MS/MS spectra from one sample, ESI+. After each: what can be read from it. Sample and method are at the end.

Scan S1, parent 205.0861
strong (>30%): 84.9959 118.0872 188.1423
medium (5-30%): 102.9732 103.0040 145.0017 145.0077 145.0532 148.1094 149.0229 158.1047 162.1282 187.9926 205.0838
Best ion formula, uncertain: C12H13O3+. The call may need more than this one scan. Much of the strong signal is not assigned to this ion. RT = 0.2 min

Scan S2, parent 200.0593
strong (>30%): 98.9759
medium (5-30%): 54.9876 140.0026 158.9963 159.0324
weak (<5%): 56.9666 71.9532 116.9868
Reads as calcium adduct ion (CaC7H14NO3+). RT = 0.1 min

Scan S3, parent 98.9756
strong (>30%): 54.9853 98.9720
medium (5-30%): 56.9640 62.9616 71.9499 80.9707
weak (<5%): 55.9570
Likely inorganic or metal-containing ion. RT = 0.1 min

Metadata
Sample origin: Homo sapiens
Run details: method: positive mode QTOF; strain: Huh-7; material: cultured liver cells
Project: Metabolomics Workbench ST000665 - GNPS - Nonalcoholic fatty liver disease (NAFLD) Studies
Keywords: Metabolomics Workbench, ST000665, MS analysis
